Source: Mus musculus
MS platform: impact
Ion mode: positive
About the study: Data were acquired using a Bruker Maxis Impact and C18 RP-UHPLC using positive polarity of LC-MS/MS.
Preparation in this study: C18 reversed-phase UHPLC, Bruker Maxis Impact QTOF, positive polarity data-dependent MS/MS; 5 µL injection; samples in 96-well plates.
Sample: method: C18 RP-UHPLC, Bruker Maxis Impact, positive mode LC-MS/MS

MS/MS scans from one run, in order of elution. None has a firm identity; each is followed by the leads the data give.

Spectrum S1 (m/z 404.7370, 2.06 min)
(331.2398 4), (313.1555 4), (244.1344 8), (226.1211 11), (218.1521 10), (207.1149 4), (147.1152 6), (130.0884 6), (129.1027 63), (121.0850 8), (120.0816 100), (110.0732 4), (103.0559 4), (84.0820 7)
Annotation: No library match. No confident formula. By mass alone: 120.0816 C8H10N+. Often a marker: 120.0816 (phenylalanine immonium); isomers are possible.

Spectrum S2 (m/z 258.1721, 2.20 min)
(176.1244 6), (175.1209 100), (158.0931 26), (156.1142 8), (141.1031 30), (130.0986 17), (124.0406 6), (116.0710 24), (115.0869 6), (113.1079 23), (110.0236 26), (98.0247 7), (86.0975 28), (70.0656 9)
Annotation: Best ion formula, uncertain: C13H24NO4+. The call may need more than this one scan. Estimated probability 0.62.
Candidates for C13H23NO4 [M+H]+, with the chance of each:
- 4-oxo-4-(2,2,6,6-tetramethylpiperidin-4-yl)oxybutanoic acid, CC1(C)CC(OC(=O)CCC(=O)O)CC(C)(C)N1, p=22%
- something else, p=78%
Peak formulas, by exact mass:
- m/z 70.0656 C4H8N+
- m/z 98.0247 C4H4NO2+
- m/z 110.0236 C5H4NO2+
- m/z 116.0710 C5H10NO2+

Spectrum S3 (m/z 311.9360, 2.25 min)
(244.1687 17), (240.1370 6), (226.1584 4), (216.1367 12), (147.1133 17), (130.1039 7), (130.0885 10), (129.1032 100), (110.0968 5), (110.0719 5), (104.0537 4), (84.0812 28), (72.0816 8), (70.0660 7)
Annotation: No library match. No confident formula. By mass alone: 84.0812 C5H10N+, 72.0816 C4H10N+, 70.0660 C4H8N+. Often a marker: 84.0812 (lysine or pipecolate immonium); isomers are possible.

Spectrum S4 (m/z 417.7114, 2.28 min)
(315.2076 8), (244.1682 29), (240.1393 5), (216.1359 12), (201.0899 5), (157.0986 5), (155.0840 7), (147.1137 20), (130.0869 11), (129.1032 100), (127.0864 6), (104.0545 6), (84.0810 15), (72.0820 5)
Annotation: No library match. No confident formula. By mass alone: 130.0869 C6H12NO2+, 84.0810 C5H10N+.

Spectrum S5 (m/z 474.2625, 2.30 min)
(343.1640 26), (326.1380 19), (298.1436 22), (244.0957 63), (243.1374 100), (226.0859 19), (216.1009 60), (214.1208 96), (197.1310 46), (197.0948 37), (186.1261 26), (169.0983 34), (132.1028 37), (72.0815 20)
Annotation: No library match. Ranked ion formulas (unconfirmed): C23H41NO7P+ (96% of fragment height). By mass alone: 132.1028 C6H14NO2+, 72.0815 C4H10N+.

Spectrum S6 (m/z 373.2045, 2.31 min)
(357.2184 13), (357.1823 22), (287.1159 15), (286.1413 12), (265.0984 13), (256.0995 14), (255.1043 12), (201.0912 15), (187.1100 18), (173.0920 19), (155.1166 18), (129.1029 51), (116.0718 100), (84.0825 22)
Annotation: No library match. No confident formula. By mass alone: 173.0920 C7H13N2O3+.

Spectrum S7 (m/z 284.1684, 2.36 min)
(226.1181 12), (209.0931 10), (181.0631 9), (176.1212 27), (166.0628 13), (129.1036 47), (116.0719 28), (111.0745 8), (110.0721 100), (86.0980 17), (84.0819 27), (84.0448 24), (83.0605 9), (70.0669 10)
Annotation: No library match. No confident formula. By mass alone: 84.0448 C4H6NO+, 83.0605 C4H7N2+. Often a marker: 84.0448 (glutamate or glutamine fragment); isomers are possible.

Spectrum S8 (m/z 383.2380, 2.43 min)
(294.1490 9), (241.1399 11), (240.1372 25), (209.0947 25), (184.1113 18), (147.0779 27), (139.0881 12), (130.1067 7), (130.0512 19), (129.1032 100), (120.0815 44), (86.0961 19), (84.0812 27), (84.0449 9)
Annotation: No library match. Ranked ion formulas (unconfirmed): C20H35N2O3S+ (60% of fragment height). By mass alone: 120.0815 C8H10N+, 86.0961 C5H12N+, 84.0812 C5H10N+, 84.0449 C4H6NO+. Often a marker: 120.0815 (phenylalanine immonium), 86.0961 (leucine or isoleucine immonium), 84.0812 (lysine or pipecolate immonium); isomers are possible.

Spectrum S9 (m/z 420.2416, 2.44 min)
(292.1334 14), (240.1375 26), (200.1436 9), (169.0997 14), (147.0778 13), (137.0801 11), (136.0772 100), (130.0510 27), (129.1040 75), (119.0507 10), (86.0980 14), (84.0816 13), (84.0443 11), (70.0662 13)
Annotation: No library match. No confident formula. By mass alone: 84.0816 C5H10N+, 84.0443 C4H6NO+.

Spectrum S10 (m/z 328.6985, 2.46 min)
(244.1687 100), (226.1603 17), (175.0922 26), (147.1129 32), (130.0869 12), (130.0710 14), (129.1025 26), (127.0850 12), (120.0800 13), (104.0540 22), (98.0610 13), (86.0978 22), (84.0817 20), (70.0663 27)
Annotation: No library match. No confident formula. By mass alone: 120.0800 C8H10N+, 98.0610 C5H8NO+, 84.0817 C5H10N+. Often a marker: 84.0817 (lysine or pipecolate immonium); isomers are possible.

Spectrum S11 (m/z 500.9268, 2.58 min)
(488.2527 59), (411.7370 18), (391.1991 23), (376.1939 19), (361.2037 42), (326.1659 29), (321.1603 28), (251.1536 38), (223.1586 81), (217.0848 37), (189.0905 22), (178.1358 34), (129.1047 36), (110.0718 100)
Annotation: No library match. No confident formula.

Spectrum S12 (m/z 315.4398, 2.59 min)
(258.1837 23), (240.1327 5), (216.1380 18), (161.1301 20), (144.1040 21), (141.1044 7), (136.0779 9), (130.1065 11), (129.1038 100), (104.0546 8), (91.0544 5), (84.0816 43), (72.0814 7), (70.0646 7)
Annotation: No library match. No confident formula. By mass alone: 91.0544 C7H7+, 84.0816 C5H10N+, 72.0814 C4H10N+, 70.0646 C4H8N+. Often a marker: 84.0816 (lysine or pipecolate immonium); isomers are possible.

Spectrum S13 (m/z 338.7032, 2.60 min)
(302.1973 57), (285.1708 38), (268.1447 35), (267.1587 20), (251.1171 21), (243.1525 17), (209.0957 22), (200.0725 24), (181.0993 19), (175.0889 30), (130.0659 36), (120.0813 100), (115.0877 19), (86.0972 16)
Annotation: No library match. No confident formula. By mass alone: 130.0659 C9H8N+, 120.0813 C8H10N+, 86.0972 C5H12N+. Often a marker: 130.0659 (indole methylene), 120.0813 (phenylalanine immonium), 86.0972 (leucine or isoleucine immonium); isomers are possible.

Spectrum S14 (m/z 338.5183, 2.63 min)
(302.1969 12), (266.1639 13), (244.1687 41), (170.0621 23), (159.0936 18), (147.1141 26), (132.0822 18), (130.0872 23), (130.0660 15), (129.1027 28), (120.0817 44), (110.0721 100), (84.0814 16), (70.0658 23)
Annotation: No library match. No confident formula. By mass alone: 130.0872 C6H12NO2+, 130.0660 C9H8N+, 120.0817 C8H10N+, 84.0814 C5H10N+, 70.0658 C4H8N+. Often a marker: 120.0817 (phenylalanine immonium), 84.0814 (lysine or pipecolate immonium), 70.0658 (proline immonium); isomers are possible.

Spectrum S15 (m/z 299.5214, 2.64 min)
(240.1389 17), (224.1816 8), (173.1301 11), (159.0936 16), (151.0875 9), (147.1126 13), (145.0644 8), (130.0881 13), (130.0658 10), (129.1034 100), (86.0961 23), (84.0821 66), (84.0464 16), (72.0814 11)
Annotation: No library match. No confident formula. By mass alone: 86.0961 C5H12N+, 72.0814 C4H10N+. Often a marker: 86.0961 (leucine or isoleucine immonium); isomers are possible.
